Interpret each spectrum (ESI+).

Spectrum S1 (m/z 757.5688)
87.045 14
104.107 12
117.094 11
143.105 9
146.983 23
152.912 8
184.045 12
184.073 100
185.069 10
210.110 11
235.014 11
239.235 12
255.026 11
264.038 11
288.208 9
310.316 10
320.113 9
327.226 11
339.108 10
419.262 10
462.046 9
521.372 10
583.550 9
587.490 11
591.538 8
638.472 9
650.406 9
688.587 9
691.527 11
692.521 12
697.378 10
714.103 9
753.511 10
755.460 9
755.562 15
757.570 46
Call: Fragments with one fitting formula: 104.107 C5H14NO+, 87.045 C4H7O2+. Retention 740 s.

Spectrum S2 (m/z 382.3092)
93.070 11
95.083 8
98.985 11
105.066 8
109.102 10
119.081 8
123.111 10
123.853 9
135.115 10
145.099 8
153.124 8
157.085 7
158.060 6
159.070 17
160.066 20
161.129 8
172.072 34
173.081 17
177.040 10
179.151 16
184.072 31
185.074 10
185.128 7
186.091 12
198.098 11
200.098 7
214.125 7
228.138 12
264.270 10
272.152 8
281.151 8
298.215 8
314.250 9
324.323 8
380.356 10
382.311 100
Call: Fragments with one fitting formula: 109.102 C8H13+, 93.070 C7H9+. Retention 528 s.

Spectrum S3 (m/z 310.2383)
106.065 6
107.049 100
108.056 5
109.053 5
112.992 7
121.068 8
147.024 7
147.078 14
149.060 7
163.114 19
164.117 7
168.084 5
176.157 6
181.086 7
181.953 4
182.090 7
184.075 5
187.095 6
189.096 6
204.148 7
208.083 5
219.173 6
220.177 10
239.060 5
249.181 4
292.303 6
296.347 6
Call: Ion formula probably C18H32NO3+. (p = 0.84). Retention 449 s.
Fragment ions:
- 219.173: C15H23O+ (C3H9NO2 lost)
- 181.086: C10H13O3+
- 149.060: C9H9O2+
- 107.049: C7H7O+
- 106.065: C7H8N+

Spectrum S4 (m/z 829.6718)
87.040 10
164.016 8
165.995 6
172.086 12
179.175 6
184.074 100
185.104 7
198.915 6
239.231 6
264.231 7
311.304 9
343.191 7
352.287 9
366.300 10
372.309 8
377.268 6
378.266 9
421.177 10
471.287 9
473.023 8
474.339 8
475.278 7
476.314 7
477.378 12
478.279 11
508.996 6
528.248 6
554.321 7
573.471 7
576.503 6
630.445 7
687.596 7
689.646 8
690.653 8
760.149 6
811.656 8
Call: Ion formula probably C47H94N2O7P+. Retention 484 s.
Fragment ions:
- 690.653: C41H89NO4P+
- 630.445: C34H65NO7P+
- 476.314: C24H47NO6P+
- 475.278: C24H44O7P+
- 474.339: C25H49NO5P+
- 378.266: C22H36NO4+
- 377.268: C23H37O4+
- 372.309: C21H42NO4+
- 366.300: C22H40NO3+
- 311.304: C19H39N2O+
- 264.231: C17H30NO+
- 185.104: C5H18N2O3P+

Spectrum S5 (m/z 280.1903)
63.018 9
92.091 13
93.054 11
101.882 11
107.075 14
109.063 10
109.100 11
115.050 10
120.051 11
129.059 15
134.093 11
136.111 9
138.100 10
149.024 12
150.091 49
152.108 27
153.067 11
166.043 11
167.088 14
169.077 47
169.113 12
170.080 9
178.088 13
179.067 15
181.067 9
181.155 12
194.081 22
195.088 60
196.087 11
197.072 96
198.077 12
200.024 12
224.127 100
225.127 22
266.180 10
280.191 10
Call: Composition C16H26NO3+; not identified further. Some main peaks are unassigned, so the spectrum may be mixed. Retention 407 s.

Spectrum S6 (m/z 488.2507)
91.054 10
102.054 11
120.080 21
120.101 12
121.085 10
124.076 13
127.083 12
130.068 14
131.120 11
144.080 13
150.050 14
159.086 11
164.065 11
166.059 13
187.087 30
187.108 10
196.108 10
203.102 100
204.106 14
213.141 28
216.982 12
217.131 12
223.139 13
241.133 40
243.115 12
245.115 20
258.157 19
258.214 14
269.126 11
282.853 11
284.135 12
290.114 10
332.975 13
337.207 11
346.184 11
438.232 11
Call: Fragments with one fitting formula: 120.101 C5H14NO2+, 102.054 C4H8NO2+. Retention 189 s.

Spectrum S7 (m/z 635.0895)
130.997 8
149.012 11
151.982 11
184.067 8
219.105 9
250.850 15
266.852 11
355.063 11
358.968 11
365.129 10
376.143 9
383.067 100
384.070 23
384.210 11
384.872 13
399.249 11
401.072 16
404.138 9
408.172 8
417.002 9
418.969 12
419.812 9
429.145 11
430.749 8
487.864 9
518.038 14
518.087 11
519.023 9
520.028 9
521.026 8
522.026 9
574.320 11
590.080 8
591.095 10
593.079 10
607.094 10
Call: Precursor loses CO to 607.094, C2H2O to 593.079. Retention 329 s.

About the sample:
Source given for the study: Homo sapiens
Instrument: maXis
Preparation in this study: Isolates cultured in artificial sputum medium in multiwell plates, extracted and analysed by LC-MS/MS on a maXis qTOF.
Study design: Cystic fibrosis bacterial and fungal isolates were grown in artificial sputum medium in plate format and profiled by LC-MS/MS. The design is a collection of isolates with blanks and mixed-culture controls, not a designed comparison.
Medium: artificial sputum medium
Material: culture
Dataset: CF Strains ASM Media
